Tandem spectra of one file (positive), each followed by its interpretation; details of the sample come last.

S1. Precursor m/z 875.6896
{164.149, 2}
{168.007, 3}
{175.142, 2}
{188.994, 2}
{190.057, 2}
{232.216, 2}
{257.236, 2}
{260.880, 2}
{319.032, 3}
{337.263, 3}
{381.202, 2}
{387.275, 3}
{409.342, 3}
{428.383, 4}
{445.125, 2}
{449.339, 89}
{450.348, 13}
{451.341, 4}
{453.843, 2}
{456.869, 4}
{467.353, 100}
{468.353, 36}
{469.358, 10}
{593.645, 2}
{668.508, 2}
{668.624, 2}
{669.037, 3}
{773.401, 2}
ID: Tentative composition C58H92NaO4+. This ion alone may not settle the call. tR 8.2 min.
Peaks:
450.348 C31H46O2+•
467.353 C31H47O3+

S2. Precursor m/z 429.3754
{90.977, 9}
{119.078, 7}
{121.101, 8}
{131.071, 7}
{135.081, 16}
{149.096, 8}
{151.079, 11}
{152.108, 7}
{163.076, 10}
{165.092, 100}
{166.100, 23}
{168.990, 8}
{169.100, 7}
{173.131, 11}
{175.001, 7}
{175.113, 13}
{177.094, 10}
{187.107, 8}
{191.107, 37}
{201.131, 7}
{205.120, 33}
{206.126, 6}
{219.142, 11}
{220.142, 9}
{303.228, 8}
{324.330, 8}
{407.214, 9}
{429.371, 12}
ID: Low-mass fragments fit 149.096 C10H13O+, 135.081 C9H11O+, 121.101 C9H13+. tR 9.7 min.

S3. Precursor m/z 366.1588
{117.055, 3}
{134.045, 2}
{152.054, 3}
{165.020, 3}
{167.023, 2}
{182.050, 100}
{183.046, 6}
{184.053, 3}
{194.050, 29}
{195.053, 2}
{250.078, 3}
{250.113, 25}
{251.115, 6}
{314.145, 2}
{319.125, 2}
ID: Likely formula C16H23N5O3S ([M+H]+, ion C16H24N5O3S+). tR 4.7 min.
Candidates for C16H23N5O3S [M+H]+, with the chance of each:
CSc1nc(NCC=C(C)C)c2ncn(C3CC(O)C(CO)O3)c2n1 (in silico) 0.19
other 0.81
Peaks:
182.050 C6H8N5S+
183.046 C9H11O2S+
194.050 C7H8N5S+
250.113 C13H18N2OS+•

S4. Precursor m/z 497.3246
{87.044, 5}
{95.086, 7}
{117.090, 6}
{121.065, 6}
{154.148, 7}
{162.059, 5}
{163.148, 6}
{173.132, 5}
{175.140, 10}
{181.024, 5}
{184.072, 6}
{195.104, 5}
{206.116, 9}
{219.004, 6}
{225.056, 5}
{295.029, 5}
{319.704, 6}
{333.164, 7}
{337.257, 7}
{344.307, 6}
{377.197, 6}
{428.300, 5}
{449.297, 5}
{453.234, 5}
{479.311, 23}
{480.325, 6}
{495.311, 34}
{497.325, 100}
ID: Low-mass fragments fit 173.132 C13H17+, 163.148 C12H19+, 121.065 C8H9O+, 87.044 C4H7O2+. tR 5.9 min.

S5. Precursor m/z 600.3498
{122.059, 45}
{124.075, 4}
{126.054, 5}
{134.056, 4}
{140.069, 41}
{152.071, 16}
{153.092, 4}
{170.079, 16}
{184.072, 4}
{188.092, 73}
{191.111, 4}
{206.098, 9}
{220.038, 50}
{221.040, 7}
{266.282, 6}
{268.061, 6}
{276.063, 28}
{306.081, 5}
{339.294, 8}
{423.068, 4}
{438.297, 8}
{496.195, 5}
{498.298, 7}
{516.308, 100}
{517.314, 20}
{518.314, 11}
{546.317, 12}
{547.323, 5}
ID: Neutral losses: 3 H2O to 546.317. Low-mass fragments fit 152.071 C8H10NO2+. tR 6.4 min.

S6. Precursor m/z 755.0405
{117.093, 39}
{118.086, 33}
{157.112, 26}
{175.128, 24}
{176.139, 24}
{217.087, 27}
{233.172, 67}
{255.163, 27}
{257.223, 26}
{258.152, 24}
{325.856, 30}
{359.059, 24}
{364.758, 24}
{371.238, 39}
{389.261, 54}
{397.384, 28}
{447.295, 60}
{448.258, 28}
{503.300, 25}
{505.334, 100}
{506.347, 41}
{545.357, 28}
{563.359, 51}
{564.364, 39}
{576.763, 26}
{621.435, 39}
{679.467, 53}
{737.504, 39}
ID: Low-mass fragments fit 118.086 C5H12NO2+. tR 9.0 min.

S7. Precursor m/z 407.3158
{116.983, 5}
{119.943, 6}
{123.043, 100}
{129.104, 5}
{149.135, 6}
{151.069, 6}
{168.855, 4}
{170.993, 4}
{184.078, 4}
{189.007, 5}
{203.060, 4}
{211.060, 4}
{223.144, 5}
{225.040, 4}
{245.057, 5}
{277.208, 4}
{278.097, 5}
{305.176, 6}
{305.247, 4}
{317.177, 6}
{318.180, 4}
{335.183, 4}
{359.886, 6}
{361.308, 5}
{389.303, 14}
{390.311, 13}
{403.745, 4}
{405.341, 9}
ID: Likely formula C25H42O4 ([M+H]+, ion C25H43O4+). tR 7.6 min.
Peaks:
123.043 C7H7O2+
361.308 C24H41O2+
389.303 C25H41O3+
390.311 C25H42O3+•

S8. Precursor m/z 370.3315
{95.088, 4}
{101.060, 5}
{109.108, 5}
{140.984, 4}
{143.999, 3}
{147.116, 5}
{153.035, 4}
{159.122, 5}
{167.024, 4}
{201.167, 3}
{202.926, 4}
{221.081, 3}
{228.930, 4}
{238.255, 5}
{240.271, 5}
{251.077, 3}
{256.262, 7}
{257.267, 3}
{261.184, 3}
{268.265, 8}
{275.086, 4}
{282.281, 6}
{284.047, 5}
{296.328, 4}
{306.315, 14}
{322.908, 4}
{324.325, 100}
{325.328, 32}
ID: Neutral losses: CH2O2 to 324.325, CH2O2 + H2O to 306.315. tR 6.8 min.

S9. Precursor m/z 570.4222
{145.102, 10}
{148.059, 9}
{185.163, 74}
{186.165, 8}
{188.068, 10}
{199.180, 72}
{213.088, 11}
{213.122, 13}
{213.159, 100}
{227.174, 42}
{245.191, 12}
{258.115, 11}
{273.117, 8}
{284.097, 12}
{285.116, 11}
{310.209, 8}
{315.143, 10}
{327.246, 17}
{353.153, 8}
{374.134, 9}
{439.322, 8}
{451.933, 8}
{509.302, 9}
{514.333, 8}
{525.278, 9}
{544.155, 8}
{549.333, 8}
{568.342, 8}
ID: Tentative composition C29H56N5O6+. tR 4.2 min.
Peaks:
145.102 C11H13+
199.180 C11H23N2O+
213.122 C10H17N2O3+
213.159 C11H21N2O2+
258.115 C18H14N2+•
284.097 C10H14N5O5+
315.143 C13H21N3O6+•

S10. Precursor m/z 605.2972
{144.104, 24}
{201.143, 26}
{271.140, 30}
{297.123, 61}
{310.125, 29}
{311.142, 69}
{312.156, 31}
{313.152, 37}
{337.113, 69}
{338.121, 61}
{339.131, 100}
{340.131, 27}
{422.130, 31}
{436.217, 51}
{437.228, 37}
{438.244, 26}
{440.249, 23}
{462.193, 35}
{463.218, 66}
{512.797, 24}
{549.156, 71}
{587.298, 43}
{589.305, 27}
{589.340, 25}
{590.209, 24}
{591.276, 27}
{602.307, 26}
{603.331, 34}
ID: Likely formula C33H40N4O7 ([M+H]+, ion C33H41N4O7+). This scan alone may not settle the call. tR 4.6 min.
Peaks:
271.140 C11H19N4O4+
297.123 C17H17N2O3+
310.125 C13H18N4O5+•
311.142 C23H19O+
313.152 C15H23NO6+•
337.113 C14H17N4O6+
338.121 C14H18N4O6+•
339.131 C16H21NO7+•
436.217 C22H32N2O7+•
437.228 C22H33N2O7+
438.244 C30H32NO2+
462.193 C30H26N2O3+•
463.218 C22H31N4O7+

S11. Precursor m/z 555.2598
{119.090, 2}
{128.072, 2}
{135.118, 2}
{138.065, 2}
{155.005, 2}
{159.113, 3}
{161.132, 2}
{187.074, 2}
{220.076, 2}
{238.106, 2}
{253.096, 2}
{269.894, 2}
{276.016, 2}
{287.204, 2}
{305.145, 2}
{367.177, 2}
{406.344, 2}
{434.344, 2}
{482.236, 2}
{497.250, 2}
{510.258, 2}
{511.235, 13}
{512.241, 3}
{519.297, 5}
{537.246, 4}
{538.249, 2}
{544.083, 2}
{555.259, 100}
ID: Low-mass fragments fit 161.132 C12H17+. tR 5.9 min.

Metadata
Species: Mus musculus
Mass spectrometer: impact
Run details: extract: methanol-water (1:1); material: caecum tissue; method: C18 RP-UHPLC, Bruker Maxis Impact, positive ESI; health: healthy
Study: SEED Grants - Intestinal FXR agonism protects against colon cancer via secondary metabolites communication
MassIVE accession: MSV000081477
